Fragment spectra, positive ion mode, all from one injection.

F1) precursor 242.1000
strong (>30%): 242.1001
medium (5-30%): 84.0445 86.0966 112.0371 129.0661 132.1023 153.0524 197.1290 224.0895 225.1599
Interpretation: Tentatively pantothenic acid, CC(C)(CO)C(O)C(=O)NCCC(=O)O (C9H17NO5, [M+Na]+). (p = 0.59). Eluted at 0.6 min.
Ranked candidates for C9H17NO5 [M+Na]+: pantothenic acid, CC(C)(CO)C(O)C(=O)NCCC(=O)O, p=0.59; not listed, p=0.41
Peaks: 242.1001 precursor; 224.0895 C9H15NNaO4+ (H2O lost); 153.0524 C6H10NaO3+ (C3H7NO2 lost); 132.1023 C6H14NO2+ (C3H3NaO3 lost); 112.0371 C3H7NNaO2+ (C6H10O3 lost); 86.0966 C5H12N+ (C4H5NaO5 lost); 84.0445 C4H6NO+ (C5H11NaO4 lost)

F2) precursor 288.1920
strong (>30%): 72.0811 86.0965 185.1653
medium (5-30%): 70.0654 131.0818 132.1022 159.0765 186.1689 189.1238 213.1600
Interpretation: Tentatively Ile-Val-Gly, CCC(C)C(N)C(=O)NC(C(=O)NCC(=O)O)C(C)C or a related isomer (C13H25N3O4, [M+H]+). Likely class: Polypeptides. (p = 0.50). Eluted at 0.7 min.
Ranked candidates for C13H25N3O4 [M+H]+: Ile-Val-Gly, CCC(C)C(N)C(=O)NC(C(=O)NCC(=O)O)C(C)C, p=0.43; Val-Ile-Gly, CCC(C)C(NC(=O)C(N)C(C)C)C(=O)NCC(=O)O, p=0.04; not listed, p=0.53
Peaks: 213.1600 C11H21N2O2+ (C2H5NO2 lost); 189.1238 C8H17N2O3+ (C5H9NO lost); 185.1653 C10H21N2O+ (C3H5NO3 lost); 159.0765 C6H11N2O3+ (C7H15NO lost); 132.1022 C6H14NO2+ (C7H12N2O2 lost); 131.0818 C5H11N2O2+ (C8H15NO2 lost); 86.0965 C5H12N+; 72.0811 C4H10N+; 70.0654 C4H8N+

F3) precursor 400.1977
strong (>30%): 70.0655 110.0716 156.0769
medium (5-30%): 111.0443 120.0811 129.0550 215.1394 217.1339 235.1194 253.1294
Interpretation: Tentatively NC(Cc1ccccc1)C(=O)N1CCCC1C(=O)NC(Cc1cnc[nH]1)C(=O)O or a related isomer (C20H25N5O4, [M+H]+). Likely class: Polypeptides. (p = 0.59). Eluted at 0.7 min.
Ranked candidates for C20H25N5O4 [M+H]+: NC(Cc1ccccc1)C(=O)N1CCCC1C(=O)NC(Cc1cnc[nH]1)C(=O)O, p=0.59; O=C(O)C(Cc1cnc[nH]1)NC(=O)C(Cc1ccccc1)NC(=O)C1CCCN1, p=0.12; not listed, p=0.29
Peaks: 253.1294 C11H17N4O3+ (C9H9NO lost); 235.1194 C11H15N4O2+ (C9H11NO2 lost); 217.1339 C13H17N2O+ (C7H9N3O3 lost); 215.1394 C10H19N2O3+ (C10H7N3O lost); 156.0769 C6H10N3O2+; 129.0550 C6H9O3+; 120.0811 C8H10N+; 111.0443 C6H7O2+; 110.0716 C5H8N3+; 70.0655 C4H8N+

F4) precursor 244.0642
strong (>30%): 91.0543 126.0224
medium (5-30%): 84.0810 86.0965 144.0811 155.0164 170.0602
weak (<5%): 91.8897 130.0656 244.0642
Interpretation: Tentatively phenylacetyltaurine, O=C(Cc1ccccc1)NCCS(=O)(=O)O (C10H13NO4S, [M+H]+). (p = 0.63). Eluted at 1.3 min.
Ranked candidates for C10H13NO4S [M+H]+: phenylacetyltaurine, O=C(Cc1ccccc1)NCCS(=O)(=O)O, p=0.63; not listed, p=0.37
Peaks: 244.0642 precursor; 155.0164 C7H7O2S+ (C3H7NO2 lost); 144.0811 C10H10N+ (H4O4S lost); 130.0656 C9H8N+ (CH6O4S lost); 126.0224 C2H8NO3S+ (C8H6O lost); 91.0543 C7H7+ (C3H7NO4S lost); 84.0810 C5H10N+ (C5H4O4S lost)

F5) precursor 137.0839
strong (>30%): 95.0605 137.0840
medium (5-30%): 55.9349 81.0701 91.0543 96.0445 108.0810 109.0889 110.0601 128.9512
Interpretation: Losses from the precursor: CO to 109.0889. Small ions: 110.0601 C6H8NO+, 108.0810 C7H10N+, 96.0445 C5H6NO+, 95.0605 C5H7N2+, 91.0543 C7H7+, 81.0701 C6H9+. Often a marker: 91.0543 (benzyl or tropylium); isomers are possible. No formula scored well. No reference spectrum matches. Eluted at 1.7 min.

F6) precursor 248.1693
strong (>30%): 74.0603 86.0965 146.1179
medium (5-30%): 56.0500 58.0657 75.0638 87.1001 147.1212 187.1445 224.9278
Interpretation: Small ions: 146.1179 C7H16NO2+, 86.0965 C5H12N+, 74.0603 C3H8NO+, 58.0657 C3H8N+, 56.0500 C3H6N+. Often a marker: 86.0965 (leucine or isoleucine immonium); isomers are possible. No formula scored well. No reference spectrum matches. Eluted at 2.2 min.

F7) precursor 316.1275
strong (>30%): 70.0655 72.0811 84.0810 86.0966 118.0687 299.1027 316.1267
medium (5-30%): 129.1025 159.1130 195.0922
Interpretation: Ion C14H19N3NaO4+, likely [M+Na]+ of C14H19N3O4; structure open. Likely class: Carboxylic acids and derivatives. Another ion of the same compound would help confirm this. (p = 0.88). Eluted at 2.3 min.
Peaks: 316.1267 precursor; 195.0922 C13H11N2+ (CH8NNaO4 lost); 159.1130 C7H15N2O2+ (C7H4NNaO2 lost); 129.1025 C6H13N2O+ (C8H6NNaO3 lost); 86.0966 C5H12N+; 84.0810 C5H10N+; 72.0811 C4H10N+; 70.0655 C4H8N+

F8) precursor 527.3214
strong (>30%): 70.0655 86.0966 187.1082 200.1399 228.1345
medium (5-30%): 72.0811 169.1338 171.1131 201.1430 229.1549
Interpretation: Ion C24H43N6O7+, likely [M+H]+ of C24H42N6O7; structure open. (p = 0.76). Eluted at 2.6 min.
Peaks: 229.1549 C11H21N2O3+; 228.1345 C10H18N3O3+; 200.1399 C9H18N3O2+; 187.1082 C8H15N2O3+; 171.1131 C8H15N2O2+; 169.1338 C9H17N2O+; 86.0966 C5H12N+; 72.0811 C4H10N+; 70.0655 C4H8N+

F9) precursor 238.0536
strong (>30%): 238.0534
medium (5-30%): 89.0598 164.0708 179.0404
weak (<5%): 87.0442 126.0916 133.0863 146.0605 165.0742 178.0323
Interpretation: Ranked ion formulas (unconfirmed): C11H12NO3S+ (score 0.88, explains 68%). If right, neutral C11H11NO3S, [M+H]+. Assuming C11H12NO3S+: assigned ions: 178.0323 C9H8NOS+, 164.0708 C9H10NO2+, 146.0605 C9H8NO+, 87.0442 C4H7O2+. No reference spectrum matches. Eluted at 3.0 min.

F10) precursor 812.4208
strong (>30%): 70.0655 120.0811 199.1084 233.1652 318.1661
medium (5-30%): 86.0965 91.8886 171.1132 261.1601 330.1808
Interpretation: Ion C40H58N7O11+, likely [M+H]+ of C40H57N7O11; structure open. Likely class: Polypeptides. (p = 0.87). Eluted at 3.1 min.
Peaks: 330.1808 C16H22N6O2+•; 318.1661 C13H24N3O6+; 261.1601 C15H21N2O2+; 233.1652 C14H21N2O+; 199.1084 C9H15N2O3+; 171.1132 C8H15N2O2+; 120.0811 C8H10N+; 86.0965 C5H12N+; 70.0655 C4H8N+

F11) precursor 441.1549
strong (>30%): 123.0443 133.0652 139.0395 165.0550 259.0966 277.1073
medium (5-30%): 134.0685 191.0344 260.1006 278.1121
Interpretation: Small ions: 139.0395 C7H7O3+, 123.0443 C7H7O2+. No formula scored well. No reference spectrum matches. Eluted at 3.2 min.

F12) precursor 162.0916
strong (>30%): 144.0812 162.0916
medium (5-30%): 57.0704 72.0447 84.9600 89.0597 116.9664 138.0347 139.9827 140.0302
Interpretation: Tentatively Indole-3-ethanol, OCCc1c[nH]c2ccccc12 (C10H11NO, [M+H]+). (p = 0.66). Eluted at 3.3 min.
Ranked candidates for C10H11NO [M+H]+: Indole-3-ethanol, OCCc1c[nH]c2ccccc12, p=0.66; not listed, p=0.34
Peaks: 162.0916 precursor; 144.0812 C10H10N+ (H2O lost); 72.0447 C3H6NO+ (C7H6 lost); 57.0704 C4H9+ (C6H3NO lost)

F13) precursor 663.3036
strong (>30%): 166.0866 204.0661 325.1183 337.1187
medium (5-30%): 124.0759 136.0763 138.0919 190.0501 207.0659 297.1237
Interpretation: Ion C35H43N4O9+, likely [M+H]+ of C35H42N4O9; structure open. (p = 0.72). Eluted at 3.4 min.
Ranked candidates for C35H42N4O9 [M+H]+: COC(=O)C1C(=O)c2c([nH]c(Cc3[nH]c(C=O)c(C)c3CCO)c2C)C1c1[nH]c(CC2NC(=O)C(CCO)=C2C)c(C)c1CCC(=O)O (in silico), p=0.13; CC(=O)CCc1c(C2c3[nH]c(Cc4[nH]c(C=O)c(C)c4CCO)c(C)c3C(=O)C2C(=O)O)[nH]c(CC2NC(=O)C(C(O)CO)=C2C)c1C, p=0.03; not listed, p=0.84
Peaks: 337.1187 C19H17N2O4+; 325.1183 C18H17N2O4+; 297.1237 C17H17N2O3+; 207.0659 C11H11O4+; 204.0661 C11H10NO3+; 190.0501 C10H8NO3+; 166.0866 C9H12NO2+; 138.0919 C8H12NO+; 136.0763 C8H10NO+; 124.0759 C7H10NO+

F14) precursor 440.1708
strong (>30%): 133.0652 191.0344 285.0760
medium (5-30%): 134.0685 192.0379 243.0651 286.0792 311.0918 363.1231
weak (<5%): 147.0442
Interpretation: Ranked ion formulas (unconfirmed): C24H26NO7+ (score 0.81, explains 77%); C16H30N3O9S+ (score 0.18, explains 86%). Assuming C24H26NO7+: assigned ions: 363.1231 C22H19O5+, 311.0918 C18H15O5+, 285.0760 C16H13O5+, 243.0651 C14H11O4+, 191.0344 C10H7O4+, 147.0442 C9H7O2+, 133.0652 C9H9O+. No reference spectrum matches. Eluted at 3.5 min.

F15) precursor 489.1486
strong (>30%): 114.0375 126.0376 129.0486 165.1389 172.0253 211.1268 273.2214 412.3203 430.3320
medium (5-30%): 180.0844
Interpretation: Small ions: 165.1389 C10H17N2+. No formula scored well. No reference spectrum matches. Eluted at 3.5 min.

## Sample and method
Organism: Homo sapiens
Acquired on: Q Exactive
Preparation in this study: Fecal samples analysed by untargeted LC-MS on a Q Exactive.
Material: feces
Clinical group: inflammatory bowel disease
Title: IBD Stool Samples Metabolomics
MassIVE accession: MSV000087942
